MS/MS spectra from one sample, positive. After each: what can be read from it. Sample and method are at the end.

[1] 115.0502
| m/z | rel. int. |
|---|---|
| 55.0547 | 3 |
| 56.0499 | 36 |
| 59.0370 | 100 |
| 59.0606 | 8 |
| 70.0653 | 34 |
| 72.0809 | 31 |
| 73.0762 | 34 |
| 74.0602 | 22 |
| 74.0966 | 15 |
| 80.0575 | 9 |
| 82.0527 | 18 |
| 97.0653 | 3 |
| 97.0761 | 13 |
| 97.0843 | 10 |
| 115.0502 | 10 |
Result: Best ion formula, uncertain: C4H7N2O2+. It comes off at 20.4 min.

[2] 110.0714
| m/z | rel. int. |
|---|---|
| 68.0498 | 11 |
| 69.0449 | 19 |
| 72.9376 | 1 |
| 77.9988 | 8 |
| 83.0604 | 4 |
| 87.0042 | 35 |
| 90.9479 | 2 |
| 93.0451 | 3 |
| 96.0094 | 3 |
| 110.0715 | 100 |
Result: Best ion formula, uncertain: C5H8N3+. It comes off at 20.4 min.

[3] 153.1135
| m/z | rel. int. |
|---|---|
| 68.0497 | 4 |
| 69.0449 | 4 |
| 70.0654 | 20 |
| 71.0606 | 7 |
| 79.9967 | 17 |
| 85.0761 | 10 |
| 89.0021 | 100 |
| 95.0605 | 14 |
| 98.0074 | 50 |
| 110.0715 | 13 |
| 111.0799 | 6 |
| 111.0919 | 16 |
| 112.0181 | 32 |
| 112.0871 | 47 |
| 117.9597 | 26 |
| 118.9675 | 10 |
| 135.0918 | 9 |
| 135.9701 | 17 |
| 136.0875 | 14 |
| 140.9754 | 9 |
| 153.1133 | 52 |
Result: Ion formula C7H13N4+; adduct and structure open. Some main peaks are unassigned, so the spectrum may be mixed. It comes off at 20.4 min.

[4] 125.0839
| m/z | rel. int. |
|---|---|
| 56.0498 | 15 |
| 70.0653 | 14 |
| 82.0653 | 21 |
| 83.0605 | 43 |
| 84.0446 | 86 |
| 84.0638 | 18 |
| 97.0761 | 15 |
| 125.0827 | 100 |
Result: Fragments with one fitting formula: 97.0761 C5H9N2+, 84.0446 C4H6NO+, 83.0605 C4H7N2+, 82.0653 C5H8N+, 70.0653 C4H8N+, 56.0498 C3H6N+. Possible markers: 84.0446 (glutamate or glutamine fragment), 70.0653 (proline immonium). It comes off at 20.5 min.

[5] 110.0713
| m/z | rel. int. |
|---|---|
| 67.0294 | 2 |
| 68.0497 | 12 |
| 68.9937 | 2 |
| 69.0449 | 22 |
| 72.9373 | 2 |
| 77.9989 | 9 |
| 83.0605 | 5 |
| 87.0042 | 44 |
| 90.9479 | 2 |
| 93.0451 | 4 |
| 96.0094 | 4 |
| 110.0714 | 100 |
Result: Best ion formula, uncertain: C5H8N3+. It comes off at 20.5 min.

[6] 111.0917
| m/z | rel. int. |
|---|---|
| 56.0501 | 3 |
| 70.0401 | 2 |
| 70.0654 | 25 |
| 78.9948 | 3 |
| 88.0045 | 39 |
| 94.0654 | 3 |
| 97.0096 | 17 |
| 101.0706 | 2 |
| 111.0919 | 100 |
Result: Ion formula C6H11N2+; adduct and structure open. It comes off at 20.6 min.

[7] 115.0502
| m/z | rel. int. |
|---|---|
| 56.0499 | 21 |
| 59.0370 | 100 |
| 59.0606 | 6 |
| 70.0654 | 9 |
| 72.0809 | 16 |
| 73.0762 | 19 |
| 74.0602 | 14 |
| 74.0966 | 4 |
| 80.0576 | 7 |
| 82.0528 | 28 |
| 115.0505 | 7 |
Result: Best ion formula, uncertain: C4H7N2O2+. It comes off at 20.6 min.
Peaks: 115.0505 C4H7N2O2+ precursor | 59.0606 C2H7N2+ | 56.0499 C3H6N+

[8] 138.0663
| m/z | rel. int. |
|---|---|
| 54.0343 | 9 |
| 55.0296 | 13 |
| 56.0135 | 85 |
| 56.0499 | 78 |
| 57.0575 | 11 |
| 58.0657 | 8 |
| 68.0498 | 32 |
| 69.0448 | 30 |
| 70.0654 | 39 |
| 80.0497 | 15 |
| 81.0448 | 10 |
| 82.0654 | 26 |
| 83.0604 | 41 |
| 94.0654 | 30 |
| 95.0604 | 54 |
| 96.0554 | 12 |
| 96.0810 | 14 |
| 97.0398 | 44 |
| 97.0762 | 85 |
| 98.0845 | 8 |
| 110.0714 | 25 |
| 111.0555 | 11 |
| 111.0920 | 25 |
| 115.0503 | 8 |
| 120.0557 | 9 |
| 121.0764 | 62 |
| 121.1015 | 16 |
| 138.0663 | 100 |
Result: Ion formula C6H8N3O+; adduct and structure open. It comes off at 20.6 min.
Peaks: 138.0663 C6H8N3O+ precursor | 120.0557 C6H6N3+ | 111.0555 C5H7N2O+ | 110.0714 C5H8N3+ | 97.0398 C4H5N2O+ | 96.0554 C4H6N3+ | 95.0604 C5H7N2+ | 83.0604 C4H7N2+ | 82.0654 C5H8N+ | 81.0448 C4H5N2+ | 80.0497 C5H6N+ | 70.0654 C4H8N+ | 69.0448 C3H5N2+ | 68.0498 C4H6N+ | 56.0499 C3H6N+ | 56.0135 C2H2NO+ | 55.0296 C2H3N2+ | 54.0343 C3H4N+

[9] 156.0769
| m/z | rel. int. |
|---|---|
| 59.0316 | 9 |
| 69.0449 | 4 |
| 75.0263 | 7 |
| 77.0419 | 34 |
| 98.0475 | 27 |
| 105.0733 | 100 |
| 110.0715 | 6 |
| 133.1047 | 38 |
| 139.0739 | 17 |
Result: Best ion formula, uncertain: C6H10N3O2+. This scan alone may not settle the call. Some main peaks are unassigned, so the spectrum may be mixed. It comes off at 20.6 min.

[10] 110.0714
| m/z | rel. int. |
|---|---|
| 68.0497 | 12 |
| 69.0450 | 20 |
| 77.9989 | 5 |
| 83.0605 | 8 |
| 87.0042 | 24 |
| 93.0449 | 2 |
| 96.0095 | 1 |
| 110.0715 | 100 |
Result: Ion formula C5H8N3+; adduct and structure open. It comes off at 20.7 min.
Peaks: 110.0715 C5H8N3+ precursor | 93.0449 C5H5N2+ | 83.0605 C4H7N2+ | 69.0450 C3H5N2+ | 68.0497 C4H6N+

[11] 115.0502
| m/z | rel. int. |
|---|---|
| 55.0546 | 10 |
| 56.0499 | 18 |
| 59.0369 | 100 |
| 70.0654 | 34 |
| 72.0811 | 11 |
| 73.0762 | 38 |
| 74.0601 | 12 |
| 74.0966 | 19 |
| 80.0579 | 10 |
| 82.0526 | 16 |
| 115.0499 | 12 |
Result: Best ion formula, uncertain: C4H7N2O2+. It comes off at 20.7 min.

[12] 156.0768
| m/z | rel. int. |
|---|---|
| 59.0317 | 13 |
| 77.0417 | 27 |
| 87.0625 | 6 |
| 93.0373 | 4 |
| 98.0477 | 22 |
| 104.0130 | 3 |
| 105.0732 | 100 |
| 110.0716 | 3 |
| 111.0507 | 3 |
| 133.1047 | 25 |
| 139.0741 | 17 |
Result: Best ion formula, uncertain: C6H10N3O2+. This scan alone may not settle the call. Some main peaks are unassigned, so the spectrum may be mixed. It comes off at 20.8 min.

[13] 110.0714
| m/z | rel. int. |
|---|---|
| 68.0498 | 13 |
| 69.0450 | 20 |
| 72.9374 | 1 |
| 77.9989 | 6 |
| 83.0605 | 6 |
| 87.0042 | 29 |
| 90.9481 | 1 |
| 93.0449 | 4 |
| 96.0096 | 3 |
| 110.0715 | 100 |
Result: Best ion formula, uncertain: C5H8N3+. It comes off at 20.8 min.
Peaks: 110.0715 C5H8N3+ precursor | 93.0449 C5H5N2+ | 83.0605 C4H7N2+ | 69.0450 C3H5N2+ | 68.0498 C4H6N+

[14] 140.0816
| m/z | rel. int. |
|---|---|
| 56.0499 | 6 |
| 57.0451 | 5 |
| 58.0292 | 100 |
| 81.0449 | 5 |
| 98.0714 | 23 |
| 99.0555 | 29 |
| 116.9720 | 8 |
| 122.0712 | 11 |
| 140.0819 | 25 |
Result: C6H10N3O+; most likely C6H9N3O as [M+H]+. No structure assigned. It comes off at 20.9 min.
Peaks: 140.0819 C6H10N3O+ precursor | 122.0712 C6H8N3+ | 99.0555 C4H7N2O+ | 98.0714 C4H8N3+ | 81.0449 C4H5N2+ | 58.0292 C2H4NO+ | 57.0451 C2H5N2+ | 56.0499 C3H6N+
Ranked candidates for C6H9N3O [M+H]+: 2-methoxy-4,6-dimethyl-1,3,5-triazine, COc1nc(C)nc(C)n1, p=0.15 | none of these, p=0.85

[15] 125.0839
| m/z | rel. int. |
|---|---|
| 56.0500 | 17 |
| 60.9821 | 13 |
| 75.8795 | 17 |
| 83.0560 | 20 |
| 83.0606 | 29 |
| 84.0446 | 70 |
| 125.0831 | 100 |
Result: Fragments with one fitting formula: 84.0446 C4H6NO+, 83.0606 C4H7N2+, 56.0500 C3H6N+. Possible markers: 84.0446 (glutamate or glutamine fragment). It comes off at 20.9 min.

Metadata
Organism: Camellia sinensis
MS platform: Thermo Q-Exactive Focus
Preparation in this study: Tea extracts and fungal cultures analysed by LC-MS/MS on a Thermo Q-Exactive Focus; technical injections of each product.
Run details: factory: Yunnan Menghai Tea Factory; material: dark tea leaves; time: 1 years storage; treatment: Pu-erh tea
Project: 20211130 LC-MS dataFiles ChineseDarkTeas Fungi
